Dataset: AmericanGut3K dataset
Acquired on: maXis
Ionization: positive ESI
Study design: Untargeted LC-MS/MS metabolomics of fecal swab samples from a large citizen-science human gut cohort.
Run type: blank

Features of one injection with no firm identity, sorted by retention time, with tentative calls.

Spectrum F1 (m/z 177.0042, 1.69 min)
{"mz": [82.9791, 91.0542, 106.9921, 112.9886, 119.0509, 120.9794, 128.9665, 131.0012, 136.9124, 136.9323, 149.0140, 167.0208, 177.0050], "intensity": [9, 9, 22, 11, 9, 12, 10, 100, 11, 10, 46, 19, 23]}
Mass differences fit CH2O2 + H2O to 112.9886. No formula scored well. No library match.

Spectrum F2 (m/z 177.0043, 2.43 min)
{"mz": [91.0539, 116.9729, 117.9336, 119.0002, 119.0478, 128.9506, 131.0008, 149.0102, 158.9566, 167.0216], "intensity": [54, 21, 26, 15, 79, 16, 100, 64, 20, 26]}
Mass differences fit CO to 149.0102. No formula scored well. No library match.

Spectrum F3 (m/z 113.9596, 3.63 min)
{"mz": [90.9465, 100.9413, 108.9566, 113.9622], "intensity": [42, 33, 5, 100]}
Reads as inorganic or metal-containing ion. Confidence 0.80.

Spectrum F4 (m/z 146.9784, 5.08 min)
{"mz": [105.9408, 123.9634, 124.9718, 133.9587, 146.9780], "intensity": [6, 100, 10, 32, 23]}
Reads as inorganic or metal-containing ion. Confidence 0.80.

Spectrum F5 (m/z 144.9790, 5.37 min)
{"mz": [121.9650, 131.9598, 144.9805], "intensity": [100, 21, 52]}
Reads as inorganic or metal-containing ion. Confidence 0.80.

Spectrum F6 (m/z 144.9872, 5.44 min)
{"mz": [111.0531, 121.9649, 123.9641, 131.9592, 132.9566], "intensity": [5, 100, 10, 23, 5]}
Reads as inorganic or metal-containing ion. Confidence 0.80.

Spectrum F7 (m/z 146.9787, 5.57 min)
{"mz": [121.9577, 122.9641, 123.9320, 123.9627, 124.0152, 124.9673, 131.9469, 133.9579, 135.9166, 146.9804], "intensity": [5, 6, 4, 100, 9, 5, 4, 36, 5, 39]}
Reads as inorganic or metal-containing ion. Confidence 0.80.

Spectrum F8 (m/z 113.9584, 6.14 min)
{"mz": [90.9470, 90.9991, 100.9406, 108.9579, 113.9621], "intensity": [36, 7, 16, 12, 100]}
Reads as inorganic or metal-containing ion. Confidence 0.80.

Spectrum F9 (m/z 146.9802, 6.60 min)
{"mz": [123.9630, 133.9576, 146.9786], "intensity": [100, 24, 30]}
Reads as inorganic or metal-containing ion. Confidence 0.80.

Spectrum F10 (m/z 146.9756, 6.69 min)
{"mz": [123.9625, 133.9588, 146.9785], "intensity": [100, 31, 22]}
Reads as inorganic or metal-containing ion. Confidence 0.80.

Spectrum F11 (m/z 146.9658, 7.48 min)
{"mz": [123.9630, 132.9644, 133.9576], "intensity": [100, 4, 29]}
Reads as inorganic or metal-containing ion. Confidence 0.80.

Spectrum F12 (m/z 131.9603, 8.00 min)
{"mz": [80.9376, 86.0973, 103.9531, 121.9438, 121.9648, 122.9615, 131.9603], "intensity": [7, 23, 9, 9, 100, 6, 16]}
Reads as inorganic or metal-containing ion. Confidence 0.80.

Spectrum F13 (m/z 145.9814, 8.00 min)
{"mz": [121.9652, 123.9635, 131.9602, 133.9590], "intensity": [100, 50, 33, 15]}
Reads as inorganic or metal-containing ion. Confidence 0.80.

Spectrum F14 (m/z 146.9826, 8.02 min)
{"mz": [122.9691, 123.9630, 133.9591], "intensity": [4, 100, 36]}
Reads as inorganic or metal-containing ion. Confidence 0.80.

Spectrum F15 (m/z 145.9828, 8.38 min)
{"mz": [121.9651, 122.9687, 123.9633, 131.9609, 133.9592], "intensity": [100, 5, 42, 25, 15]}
Reads as inorganic or metal-containing ion. Confidence 0.80.

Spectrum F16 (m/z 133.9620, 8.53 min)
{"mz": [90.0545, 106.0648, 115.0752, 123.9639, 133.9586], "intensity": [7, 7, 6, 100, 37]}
No formula scored well. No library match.

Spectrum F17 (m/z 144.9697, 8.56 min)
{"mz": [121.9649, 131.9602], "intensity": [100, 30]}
Reads as inorganic or metal-containing ion. Confidence 0.80.

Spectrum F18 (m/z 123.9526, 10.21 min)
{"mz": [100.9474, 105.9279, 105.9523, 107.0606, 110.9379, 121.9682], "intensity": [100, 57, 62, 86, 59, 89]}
Reads as inorganic or metal-containing ion. Confidence 0.80.

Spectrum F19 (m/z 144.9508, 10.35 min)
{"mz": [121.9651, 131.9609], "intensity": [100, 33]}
Reads as inorganic or metal-containing ion. Confidence 0.80.

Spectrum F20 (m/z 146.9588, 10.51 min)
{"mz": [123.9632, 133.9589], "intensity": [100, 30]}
Reads as inorganic or metal-containing ion. Confidence 0.80.
